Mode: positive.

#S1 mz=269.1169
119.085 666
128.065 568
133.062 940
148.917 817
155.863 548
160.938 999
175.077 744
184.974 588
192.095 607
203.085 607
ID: Ion formula probably C17H17O3+. A better scan would help confirm this. Much of the strong signal is not assigned to this ion. The spectrum may be mixed. It comes off at 5.4 min. Collision energy 15.

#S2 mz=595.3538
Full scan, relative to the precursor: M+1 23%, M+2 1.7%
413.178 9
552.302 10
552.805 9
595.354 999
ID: Likely multiply charged ion. This ion alone may not settle the call. Estimated probability 0.90. It comes off at 9.0 min. Collision energy 15.

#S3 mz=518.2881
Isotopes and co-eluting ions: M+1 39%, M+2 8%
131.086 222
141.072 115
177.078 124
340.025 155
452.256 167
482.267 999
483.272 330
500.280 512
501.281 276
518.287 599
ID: Mass differences fit H2O to 500.280, 2 H2O to 482.267. By mass alone: 131.086 C10H11+. It comes off at 6.4 min. Collision energy 15.

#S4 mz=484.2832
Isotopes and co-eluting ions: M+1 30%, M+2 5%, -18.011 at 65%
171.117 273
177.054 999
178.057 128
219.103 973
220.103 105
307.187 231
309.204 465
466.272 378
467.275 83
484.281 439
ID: Ranked ion formulas (unconfirmed): C24H42N3O5S+ 0.50. Mass differences fit H2O to 466.272. By mass alone: 171.117 C13H15+. It comes off at 6.8 min. Collision energy 15.

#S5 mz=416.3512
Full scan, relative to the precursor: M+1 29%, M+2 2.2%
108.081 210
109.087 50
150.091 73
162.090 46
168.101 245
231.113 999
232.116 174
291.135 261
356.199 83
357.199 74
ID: Ion formula probably C27H46NO2+. Much of the strong signal is not assigned to this ion. It comes off at 6.3 min. Collision energy 15.

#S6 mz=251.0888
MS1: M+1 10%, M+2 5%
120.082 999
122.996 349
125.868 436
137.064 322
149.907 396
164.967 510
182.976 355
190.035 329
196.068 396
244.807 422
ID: Not annotated. It comes off at 3.0 min. Collision energy 15.

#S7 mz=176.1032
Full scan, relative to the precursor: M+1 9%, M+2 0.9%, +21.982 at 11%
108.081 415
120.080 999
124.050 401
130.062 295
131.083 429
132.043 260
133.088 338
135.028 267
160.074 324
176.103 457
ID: Mass differences fit C2H6O to 130.062. By mass alone: 108.081 C7H10N+. It comes off at 0.8 min. Collision energy 15.

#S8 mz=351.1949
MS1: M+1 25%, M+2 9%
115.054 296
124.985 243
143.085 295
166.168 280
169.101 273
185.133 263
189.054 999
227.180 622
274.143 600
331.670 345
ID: By mass alone: 115.054 C9H7+. It comes off at 6.6 min. Collision energy 15.

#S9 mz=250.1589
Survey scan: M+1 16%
115.054 192 C9H7+
127.055 286 C10H7+
128.062 999
132.083 237
132.904 216
143.085 593 C11H11+
149.906 156
167.085 400 C13H11+ (loss of C5H9N)
178.078 165
250.160 598 C18H20N+ precursor
ID: Ion formula probably C18H20N+. Estimated probability 0.59. It comes off at 5.6 min. Collision energy 15.

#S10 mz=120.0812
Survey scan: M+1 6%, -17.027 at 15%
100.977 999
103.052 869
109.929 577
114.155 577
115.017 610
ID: Ion formula probably C8H10N+. A better scan would help confirm this. Much of the strong signal is not assigned to this ion. It comes off at 3.1 min. Collision energy 15.

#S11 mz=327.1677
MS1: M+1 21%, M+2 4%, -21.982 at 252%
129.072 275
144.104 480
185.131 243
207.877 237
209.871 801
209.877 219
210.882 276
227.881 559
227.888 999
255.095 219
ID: Composition C17H24N2NaO3+; not identified further. This ion alone may not settle the call. Much of the strong signal is not assigned to this ion. It comes off at 5.8 min. Collision energy 15.

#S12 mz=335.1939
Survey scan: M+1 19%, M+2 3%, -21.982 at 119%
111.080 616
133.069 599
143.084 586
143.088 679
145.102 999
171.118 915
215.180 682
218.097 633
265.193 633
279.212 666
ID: No confident match or formula. It comes off at 7.2 min. Collision energy 15.

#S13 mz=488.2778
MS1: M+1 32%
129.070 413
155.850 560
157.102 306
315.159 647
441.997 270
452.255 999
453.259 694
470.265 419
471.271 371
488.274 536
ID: Ranked ion formulas (unconfirmed): C22H44NNaO7P+ 0.18. Mass differences fit H2O to 470.265, 2 H2O to 452.255. By mass alone: 157.102 C12H13+, 129.070 C10H9+. It comes off at 6.7 min. Collision energy 15.

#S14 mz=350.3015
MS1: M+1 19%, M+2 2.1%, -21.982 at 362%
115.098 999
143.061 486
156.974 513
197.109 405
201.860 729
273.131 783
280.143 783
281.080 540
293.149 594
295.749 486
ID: Ion formula probably C20H41NNaO2+. This ion alone may not settle the call. Much of the strong signal is not assigned to this ion. It comes off at 10.1 min. Collision energy 15.

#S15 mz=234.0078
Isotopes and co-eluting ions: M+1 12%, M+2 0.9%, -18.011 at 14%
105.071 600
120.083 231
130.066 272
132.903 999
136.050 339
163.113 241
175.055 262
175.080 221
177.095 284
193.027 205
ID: Unknown. It comes off at 3.0 min. Collision energy 15.

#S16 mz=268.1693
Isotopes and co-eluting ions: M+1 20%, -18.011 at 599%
115.055 247 C9H7+
127.053 305 C10H7+
128.064 999
132.081 266 C9H10N+
143.085 538 C11H11+
158.854 221
165.070 431 C13H9+
167.085 539 C13H11+
250.160 930 C18H20N+ (loss of H2O)
251.166 231
ID: [M+H]+ of C18H21NO, probably Azacyclonol, OC(c1ccccc1)(c1ccccc1)C1CCNCC1. Estimated probability 0.78. It comes off at 5.6 min. Collision energy 15.
Chance of each structure for C18H21NO [M+H]+: Azacyclonol, OC(c1ccccc1)(c1ccccc1)C1CCNCC1, p=0.78; Pipradrol, OC(c1ccccc1)(c1ccccc1)C1CCCCN1, p=0.08; 2-benzhydrylpiperidin-3-ol, OC1CCCNC1C(c1ccccc1)c1ccccc1, p=0.04; other, p=0.10

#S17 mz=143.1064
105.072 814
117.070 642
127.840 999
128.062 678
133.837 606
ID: Ion formula probably C8H15O2+. Much of the strong signal is not assigned to this ion. The spectrum may be mixed. It comes off at 4.7 min. Collision energy 15.

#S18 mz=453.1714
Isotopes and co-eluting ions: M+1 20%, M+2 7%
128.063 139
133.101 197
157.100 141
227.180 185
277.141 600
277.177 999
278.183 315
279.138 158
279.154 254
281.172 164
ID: Mass differences fit C6H8O6 to 277.141. By mass alone: 133.101 C10H13+. It comes off at 6.6 min. Collision energy 15.

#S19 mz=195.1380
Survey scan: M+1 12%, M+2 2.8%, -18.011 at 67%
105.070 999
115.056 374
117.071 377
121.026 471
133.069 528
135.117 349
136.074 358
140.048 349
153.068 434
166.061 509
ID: Ion formula probably C12H19O2+. Much of the strong signal is not assigned to this ion. It comes off at 2.6 min. Collision energy 15.

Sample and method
Instrument: Waters SYNAPT G2-S
